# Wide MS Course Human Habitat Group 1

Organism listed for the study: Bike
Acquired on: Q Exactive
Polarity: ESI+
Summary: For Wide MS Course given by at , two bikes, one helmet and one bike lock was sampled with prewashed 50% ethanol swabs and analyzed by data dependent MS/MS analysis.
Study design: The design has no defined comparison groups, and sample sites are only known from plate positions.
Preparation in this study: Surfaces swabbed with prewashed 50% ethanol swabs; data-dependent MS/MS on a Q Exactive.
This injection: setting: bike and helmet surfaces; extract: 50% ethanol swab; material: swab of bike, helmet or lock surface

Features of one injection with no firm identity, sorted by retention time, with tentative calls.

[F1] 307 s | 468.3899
81.071 10 C6H9+
83.086 12 C6H11+
85.102 32 C6H13+
89.060 100
95.086 9 C7H11+
97.102 9 C7H13+
107.086 9 C8H11+
115.112 44 C7H15O+
117.091 30 C6H13O2+
133.086 57
173.154 73 C10H21O2+
174.157 10
177.112 15
235.088 9
391.062 15
423.331 18 C22H47O7+ (C2H7N lost)
447.346 10
468.390 12 C24H54NO7+ (precursor)
ID: Tentative composition C24H54NO7+. This spectrum alone may not be enough to confirm it. (p = 0.71)

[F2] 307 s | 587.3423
81.070 16 C6H9+
83.086 16 C6H11+
89.060 18 C4H9O2+
93.070 13 C7H9+
95.086 13 C7H11+
97.102 46 C7H13+
107.086 21 C8H11+
109.101 36 C8H13+
125.096 73 C8H13O+
171.101 14 C9H15O3+
189.112 63 C9H17O4+
227.128 100 C12H19O4+
228.131 14
381.227 15 C21H33O6+
397.221 24 C21H33O7+
399.237 46 C21H35O7+
415.233 20 C21H35O8+
569.331 21 C30H49O10+ (H2O lost)
ID: Tentative composition C30H51O11+. (p = 0.62)

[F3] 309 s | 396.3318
83.086 9 C6H11+
85.102 43 C6H13+
86.105 3
89.060 100 C4H9O2+
90.063 4
99.117 4 C7H15+
117.091 4 C6H13O2+
133.086 71 C6H13O3+
134.089 5
141.164 5 C10H21+
151.096 6 C6H15O4+
177.112 14 C8H17O4+
195.123 4 C8H19O5+
229.216 4
239.149 37 C10H23O6+
240.152 5
379.305 44 C20H43O6+ (NH3 lost)
380.309 12
ID: Tentatively 2-[2-[2-[2-(2-decoxyethoxy)ethoxy]ethoxy]ethoxy]ethanol, CCCCCCCCCCOCCOCCOCCOCCOCCO or a related isomer (C20H42O6, [M+NH4]+). Likely class: Organooxygen compounds. (p = 0.51).
Chance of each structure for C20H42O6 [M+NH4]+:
2-[2-[2-[2-(2-decoxyethoxy)ethoxy]ethoxy]ethoxy]ethanol, CCCCCCCCCCOCCOCCOCCOCCOCCO 51%
CCCCC(C)CCCCOCCOCCOCCOCCOCCO 6%
CCCCCCC(C)CCOCCOCCOCCOCCOCCO 5%
CC(C)CCCCCCCOCCOCCOCCOCCOCCO 4%
CCCCCC(C)CCCOCCOCCOCCOCCOCCO 4%
not listed 30%

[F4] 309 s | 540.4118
81.070 27 C6H9+
83.087 15
89.060 21 C4H9O2+
93.070 14 C7H9+
95.086 17 C7H11+
97.065 12 C6H9O+
97.102 23 C7H13+
99.081 42 C6H11O+
101.098 13
107.086 23 C8H11+
109.102 27 C8H13+
115.076 34 C6H11O2+
117.091 23 C6H13O2+
125.096 36 C8H13O+
133.086 14 C6H13O3+
157.122 100 C9H17O2+
189.112 24 C9H17O4+
227.127 21 C12H19O4+
ID: Tentative composition C27H58NO9+. This spectrum alone may not be enough to confirm it. (p = 0.61).
Chance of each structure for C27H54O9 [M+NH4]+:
CCCCCCCCCCCC(=O)OCCOCCOCCOCCOCCOCCOCCOC 21%
not listed 79%

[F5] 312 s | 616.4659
83.086 6 C6H11+
85.102 26 C6H13+
87.045 13 C4H7O2+
89.060 100 C4H9O2+
90.063 5
97.102 5 C7H13+
111.044 7 C6H7O2+
117.091 9 C6H13O2+
125.096 7 C8H13O+
129.055 9 C6H9O3+
133.086 63 C6H13O3+
177.112 21 C8H17O4+
183.101 6 C10H15O3+
189.112 5 C9H17O4+
201.112 17 C10H17O4+
227.127 8 C12H19O4+
229.216 6 C14H29O2+
599.438 5 C30H63O11+ (NH3 lost)
ID: Tentatively CCCCCCCCCCOCCOCCOCCOCCOCCOCCOCCOCCOCCOCCO or a related isomer (C30H62O11, [M+NH4]+). Likely class: Organooxygen compounds. (p = 0.57).
Chance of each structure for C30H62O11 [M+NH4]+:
CCCCCCCCCCOCCOCCOCCOCCOCCOCCOCCOCCOCCOCCO 57%
not listed 43%

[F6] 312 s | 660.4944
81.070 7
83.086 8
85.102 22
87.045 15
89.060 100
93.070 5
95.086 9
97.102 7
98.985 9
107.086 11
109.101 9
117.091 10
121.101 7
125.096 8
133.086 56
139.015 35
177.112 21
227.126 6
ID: By mass alone: 133.086 C6H13O3+, 125.096 C8H13O+, 121.101 C9H13+, 117.091 C6H13O2+, 109.101 C8H13+, 107.086 C8H11+, 97.102 C7H13+, 95.086 C7H11+, 93.070 C7H9+, 89.060 C4H9O2+, 87.045 C4H7O2+, 85.102 C6H13+, 83.086 C6H11+, 81.070 C6H9+. Commonly read as 133.086 (polyethylene glycol unit), 89.060 (polyethylene glycol unit), though other structures fit.

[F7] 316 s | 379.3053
81.070 10 C6H9+
83.086 6 C6H11+
85.102 25 C6H13+
89.060 100 C4H9O2+
93.070 9 C7H9+
95.086 10 C7H11+
107.086 8 C8H11+
109.065 7 C7H9O+
109.102 8 C8H13+
119.086 6 C9H11+
121.102 7 C9H13+
125.098 7
133.086 43 C6H13O3+
177.114 7
239.148 11 C10H23O6+
297.240 20
298.243 6
299.245 9
ID: Tentatively 2-[2-[2-[2-(2-decoxyethoxy)ethoxy]ethoxy]ethoxy]ethanol, CCCCCCCCCCOCCOCCOCCOCCOCCO or a related isomer (C20H42O6, [M+H]+). Likely class: Organooxygen compounds. (p = 0.59).
Chance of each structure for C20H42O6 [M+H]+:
2-[2-[2-[2-(2-decoxyethoxy)ethoxy]ethoxy]ethoxy]ethanol, CCCCCCCCCCOCCOCCOCCOCCOCCO 59%
CCCCCCC(C)CCOCCOCCOCCOCCOCCO 6%
not listed 35%

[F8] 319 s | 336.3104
85.102 16 C6H13+
89.060 100
90.063 6
97.102 3
99.117 2
107.071 5 C4H11O3+
133.086 30
134.089 2
151.096 66 C6H15O4+
152.100 6
319.284 20 C18H39O4+ (NH3 lost)
320.287 5
ID: Likely Triethylene Glycol Monododecyl Ether, CCCCCCCCCCCCOCCOCCOCCO or a close isomer (C18H38O4, [M+NH4]+). Likely class: Organooxygen compounds. (p = 0.72).
Chance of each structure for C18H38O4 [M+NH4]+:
Triethylene Glycol Monododecyl Ether, CCCCCCCCCCCCOCCOCCOCCO 72%
2-[2-[2-(10-methylundecoxy)ethoxy]ethoxy]ethanol, CC(C)CCCCCCCCCOCCOCCOCCO 6%
2-[2-[2-(3-methylundecoxy)ethoxy]ethoxy]ethanol, CCCCCCCCC(C)CCOCCOCCOCCO 5%
2-[2-[2-(9-methylundecoxy)ethoxy]ethoxy]ethanol, CCC(C)CCCCCCCCOCCOCCOCCO 4%
2-[2-[2-(5-methylundecoxy)ethoxy]ethoxy]ethanol, CCCCCCC(C)CCCCOCCOCCOCCO 3%
not listed 10%

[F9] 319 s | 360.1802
105.034 46 C7H5O+
106.037 4
163.075 100 C10H11O2+
164.078 13
ID: Tentatively Di(propylene glycol) dibenzoate, CC(COCC(C)OC(=O)c1ccccc1)OC(=O)c1ccccc1 (C20H22O5, [M+NH4]+). Likely class: Benzene and substituted derivatives. (p = 0.63).
Chance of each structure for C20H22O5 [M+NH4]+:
Di(propylene glycol) dibenzoate, CC(COCC(C)OC(=O)c1ccccc1)OC(=O)c1ccccc1 63%
2-(2-benzoyloxypropoxy)propyl benzoate, CC(COC(=O)c1ccccc1)OCC(C)OC(=O)c1ccccc1 14%
2-(1-benzoyloxypropan-2-yloxy)propyl benzoate, CC(COC(=O)c1ccccc1)OC(C)COC(=O)c1ccccc1 6%
3-(3-benzoyloxypropoxy)propyl benzoate, O=C(OCCCOCCCOC(=O)c1ccccc1)c1ccccc1 4%
not listed 13%

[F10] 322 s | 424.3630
83.086 3
85.102 17 C6H13+
89.060 100
90.064 5
97.102 4 C7H13+
99.117 3
111.117 3
117.091 4 C6H13O2+
133.086 52
134.089 4
151.097 4
177.112 11
239.149 18 C10H23O6+
240.152 3
257.247 5
322.310 7 C21H40NO+
407.337 22 C22H47O6+ (NH3 lost)
408.340 7
ID: Likely Laureth-5, CCCCCCCCCCCCOCCOCCOCCOCCOCCO or a close isomer (C22H46O6, [M+NH4]+). Likely class: Organooxygen compounds. (p = 0.81).
Chance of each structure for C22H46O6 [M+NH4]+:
Laureth-5, CCCCCCCCCCCCOCCOCCOCCOCCOCCO 81%
not listed 19%

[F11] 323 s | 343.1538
105.034 72 C7H5O+
106.037 6
163.075 100 C10H11O2+
164.079 13
ID: Tentatively Di(propylene glycol) dibenzoate, CC(COCC(C)OC(=O)c1ccccc1)OC(=O)c1ccccc1 (C20H22O5, [M+H]+). Likely class: Benzene and substituted derivatives. (p = 0.61).
Chance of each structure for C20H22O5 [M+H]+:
Di(propylene glycol) dibenzoate, CC(COCC(C)OC(=O)c1ccccc1)OC(=O)c1ccccc1 61%
2-(2-benzoyloxypropoxy)propyl benzoate, CC(COC(=O)c1ccccc1)OCC(C)OC(=O)c1ccccc1 11%
3-(3-benzoyloxypropoxy)propyl benzoate, O=C(OCCCOCCCOC(=O)c1ccccc1)c1ccccc1 10%
2-(1-benzoyloxypropan-2-yloxy)propyl benzoate, CC(COC(=O)c1ccccc1)OC(C)COC(=O)c1ccccc1 9%
not listed 9%

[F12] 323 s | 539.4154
85.102 5 C6H13+
89.060 32 C4H9O2+
97.102 10 C7H13+
101.097 14 C6H13O+
109.102 5 C8H13+
115.076 6 C6H11O2+
115.112 79 C7H15O+
116.115 7
117.091 65 C6H13O2+
118.095 5
125.096 5 C8H13O+
133.086 16 C6H13O3+
173.154 100 C10H21O2+
174.157 12
175.133 7 C9H19O3+
177.112 5 C8H17O4+
227.200 6 C14H27O2+
447.348 6
ID: Tentative composition C28H59O9+. (p = 0.65).
Chance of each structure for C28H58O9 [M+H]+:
CCCCOCC(C)OCC(C)OCC(C)OCC(C)OCC(C)OCC(C)OCC(C)OCC(C)O 10%
not listed 90%

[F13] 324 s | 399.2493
83.085 24 C6H11+
89.060 19 C4H9O2+
97.102 6 C7H13+
98.985 15 H4O4P+
101.096 35 C6H13O+
109.101 9 C8H13+
123.008 6
141.018 18 C6H5O4+
143.010 15 C2H8O5P+
151.096 11 C6H15O4+
159.029 13
169.013 15
187.023 26
199.073 100 C6H16O5P+
200.076 8
215.018 10
296.294 18
299.161 40 C12H28O6P+
ID: Tentatively Tri(butoxyethyl)phosphate, CCCCOCCOP(=O)(OCCOCCCC)OCCOCCCC (C18H39O7P, [M+H]+). Likely class: Organic phosphoric acids and derivatives. (p = 0.57).
Chance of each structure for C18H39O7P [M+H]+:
Tri(butoxyethyl)phosphate, CCCCOCCOP(=O)(OCCOCCCC)OCCOCCCC 57%
tris[1-(2-methylpropoxy)ethyl] phosphate, CC(C)COC(C)OP(=O)(OC(C)OCC(C)C)OC(C)OCC(C)C 8%
not listed 35%

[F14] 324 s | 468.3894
85.102 17 C6H13+
87.045 4
89.060 100
90.063 4
97.102 4
99.117 3
111.117 3
117.091 4
133.086 52
134.089 4
177.112 16
195.123 2
221.138 2
257.247 6 C16H33O2+
283.175 15 C12H27O7+
301.273 3
451.363 16 C24H51O7+ (NH3 lost)
452.366 6
ID: Likely formula C24H50O7 ([M+NH4]+, ion C24H54NO7+). Likely class: Organooxygen compounds. (p = 0.81).
Chance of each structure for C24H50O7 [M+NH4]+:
Hexaethylene glycol monododecyl ether, CCCCCCCCCCCCOCCOCCOCCOCCOCCOCCO 38%
CCCCCCCCCCC(C)OCCOCCOCCOCCOCCOCCO (in silico) 5%
not listed 57%

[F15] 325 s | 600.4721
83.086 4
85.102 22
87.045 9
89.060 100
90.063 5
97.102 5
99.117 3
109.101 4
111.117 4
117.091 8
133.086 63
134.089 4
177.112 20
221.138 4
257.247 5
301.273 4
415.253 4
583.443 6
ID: By mass alone: 133.086 C6H13O3+, 117.091 C6H13O2+, 97.102 C7H13+, 89.060 C4H9O2+, 87.045 C4H7O2+, 85.102 C6H13+. Commonly read as 133.086 (polyethylene glycol unit), 89.060 (polyethylene glycol unit), though other structures fit.

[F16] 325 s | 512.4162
83.086 3
85.102 19 C6H13+
87.045 5 C4H7O2+
89.060 100 C4H9O2+
90.063 5
97.102 5 C7H13+
99.117 3
111.117 3
117.091 6 C6H13O2+
133.086 59 C6H13O3+
134.089 4
177.112 17 C8H17O4+
221.138 4 C10H21O5+
257.247 6 C16H33O2+
301.273 4
327.201 9 C14H31O8+
495.389 12 C26H55O8+ (NH3 lost)
496.392 4
ID: Likely Dodecylheptaglycol, CCCCCCCCCCCCOCCOCCOCCOCCOCCOCCOCCO or a close isomer (C26H54O8, [M+NH4]+). Likely class: Organooxygen compounds. (p = 0.70).
Chance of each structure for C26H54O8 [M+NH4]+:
Dodecylheptaglycol, CCCCCCCCCCCCOCCOCCOCCOCCOCCOCCOCCO 70%
not listed 30%

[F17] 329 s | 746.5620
85.102 26 C6H13+
87.045 13 C4H7O2+
89.060 100 C4H9O2+
90.063 5
97.102 3
99.117 4
111.117 4
113.133 3
117.091 11 C6H13O2+
131.070 5 C6H11O3+
133.086 68 C6H13O3+
134.089 5
177.112 22 C8H17O4+
221.138 6 C10H21O5+
315.289 3
649.449 7
729.537 3
746.561 5 C37H80NO13+ (precursor)
ID: Tentatively CCCCCCCCCCCCCOCCOCCOCCOCCOCCOCCOCCOCCOCCOCCOCCOCCO or a related isomer (C37H76O13, [M+NH4]+). (p = 0.51).
Chance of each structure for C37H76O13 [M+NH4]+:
CCCCCCCCCCCCCOCCOCCOCCOCCOCCOCCOCCOCCOCCOCCOCCOCCO 37%
CC(C)CCCCCCCCCCOCCOCCOCCOCCOCCOCCOCCOCCOCCOCCOCCOCCO 4%
not listed 59%

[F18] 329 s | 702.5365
85.102 25 C6H13+
87.045 11 C4H7O2+
89.060 100 C4H9O2+
90.063 5
97.102 4 C7H13+
99.117 4 C7H15+
111.117 4 C8H15+
113.133 4 C8H17+
117.091 10 C6H13O2+
131.070 4 C6H11O3+
133.086 70 C6H13O3+
134.089 5
177.112 23 C8H17O4+
221.138 5 C10H21O5+
315.289 4
605.423 4
685.509 4 C35H73O12+ (NH3 lost)
702.536 6 C35H76NO12+ (precursor)
ID: Likely formula C35H72O12 ([M+NH4]+, ion C35H76NO12+). Likely class: Organooxygen compounds. (p = 0.80).
Chance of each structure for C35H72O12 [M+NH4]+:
CCCCCCCCCCCCCOCCOCCOCCOCCOCCOCCOCCOCCOCCOCCOCCO 47%
CC(C)CCCCCCCCCCOCCOCCOCCOCCOCCOCCOCCOCCOCCOCCOCCO 4%
not listed 49%

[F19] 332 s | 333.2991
85.102 21 C6H13+
89.060 100
90.064 6
107.071 5 C4H11O3+
133.086 18
151.096 34 C6H15O4+
152.100 2
ID: Tentatively 2-[2-(2-tridecoxyethoxy)ethoxy]ethanol, CCCCCCCCCCCCCOCCOCCOCCO or a related isomer (C19H40O4, [M+H]+). Likely class: Organooxygen compounds. (p = 0.63).
Chance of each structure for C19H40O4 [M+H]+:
2-[2-(2-tridecoxyethoxy)ethoxy]ethanol, CCCCCCCCCCCCCOCCOCCOCCO 63%
2-[2-[2-(11-methyldodecoxy)ethoxy]ethoxy]ethanol, CC(C)CCCCCCCCCCOCCOCCOCCO 4%
not listed 33%

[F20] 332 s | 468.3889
85.102 17 C6H13+
87.045 3
89.060 100
90.063 4
97.102 3
99.117 3
111.117 3
117.091 3
133.086 49
134.089 4
169.195 2
177.112 15
195.123 2
257.247 7 C16H33O2+
283.175 12 C12H27O7+
301.273 3
451.363 17 C24H51O7+ (NH3 lost)
452.366 6
ID: Likely formula C24H50O7 ([M+NH4]+, ion C24H54NO7+). Likely class: Organooxygen compounds. (p = 0.81).
Chance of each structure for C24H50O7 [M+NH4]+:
Hexaethylene glycol monododecyl ether, CCCCCCCCCCCCOCCOCCOCCOCCOCCOCCO 38%
CCCCCCCCCCC(C)OCCOCCOCCOCCOCCOCCO (in silico) 5%
not listed 57%

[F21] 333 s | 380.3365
85.102 16 C6H13+
89.060 100
90.063 5
97.102 3
107.071 6 C4H11O3+
133.086 41
134.089 3
151.096 6 C6H15O4+
177.112 10
195.123 37 C8H19O5+
196.126 4
257.247 3
363.310 37 C20H43O5+ (NH3 lost)
364.314 12
ID: Likely 3,6,9,12-Tetraoxatetracosan-1-ol, CCCCCCCCCCCCOCCOCCOCCOCCO or a close isomer (C20H42O5, [M+NH4]+). Likely class: Organooxygen compounds. (p = 0.82).
Chance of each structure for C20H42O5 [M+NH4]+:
3,6,9,12-Tetraoxatetracosan-1-ol, CCCCCCCCCCCCOCCOCCOCCOCCO 82%
2-[2-[2-[2-(3-methylundecoxy)ethoxy]ethoxy]ethoxy]ethanol, CCCCCCCCC(C)CCOCCOCCOCCOCCO 6%
not listed 12%

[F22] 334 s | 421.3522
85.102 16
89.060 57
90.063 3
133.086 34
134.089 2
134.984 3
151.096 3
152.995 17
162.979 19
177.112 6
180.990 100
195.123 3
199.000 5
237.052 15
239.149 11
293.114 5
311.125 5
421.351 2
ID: Likely formula C23H48O6 ([M+H]+, ion C23H49O6+). Some main peaks are unassigned, so the spectrum may be mixed.

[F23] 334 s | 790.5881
85.102 18 C6H13+
87.045 14 C4H7O2+
89.060 100 C4H9O2+
90.063 5
97.102 3
111.117 3
117.091 10 C6H13O2+
131.070 4
133.086 59 C6H13O3+
134.089 4
161.117 2
175.097 3
177.112 19 C8H17O4+
183.211 3
221.138 4
271.263 4
315.289 2
790.590 3 C39H84NO14+ (precursor)
ID: Likely formula C39H80O14 ([M+NH4]+, ion C39H84NO14+). (p = 0.84).
Chance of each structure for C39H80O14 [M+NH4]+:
CCCCCCCCCCCCCOCCOCCOCCOCCOCCOCCOCCOCCOCCOCCOCCOCCOCCO 45%
CC(C)CCCCCCCCCCOCCOCCOCCOCCOCCOCCOCCOCCOCCOCCOCCOCCOCCO 5%
not listed 50%

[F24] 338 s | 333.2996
85.102 28 C6H13+
89.060 100
90.064 5
107.071 5 C4H11O3+
133.086 19
151.096 51 C6H15O4+
152.100 4
ID: Tentatively 2-[2-(2-tridecoxyethoxy)ethoxy]ethanol, CCCCCCCCCCCCCOCCOCCOCCO or a related isomer (C19H40O4, [M+H]+). Likely class: Organooxygen compounds. (p = 0.63).
Chance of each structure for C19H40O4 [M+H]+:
2-[2-(2-tridecoxyethoxy)ethoxy]ethanol, CCCCCCCCCCCCCOCCOCCOCCO 63%
2-[2-[2-(11-methyldodecoxy)ethoxy]ethoxy]ethanol, CC(C)CCCCCCCCCCOCCOCCOCCO 4%
not listed 33%

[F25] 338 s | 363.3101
85.102 18 C6H13+
87.045 3
89.060 100
90.063 5
97.102 3
99.117 2
103.039 2
107.071 8 C4H11O3+
133.086 36
134.089 3
151.096 10 C6H15O4+
177.112 7
195.123 19 C8H19O5+
363.312 5 C20H43O5+ (precursor)
ID: Tentatively 3,6,9,12-Tetraoxatetracosan-1-ol, CCCCCCCCCCCCOCCOCCOCCOCCO or a related isomer (C20H42O5, [M+H]+). Likely class: Organooxygen compounds. (p = 0.58).
Chance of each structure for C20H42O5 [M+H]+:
3,6,9,12-Tetraoxatetracosan-1-ol, CCCCCCCCCCCCOCCOCCOCCOCCO 30%
2-[2-[2-[2-(3-methylundecoxy)ethoxy]ethoxy]ethoxy]ethanol, CCCCCCCCC(C)CCOCCOCCOCCOCCO 3%
not listed 67%
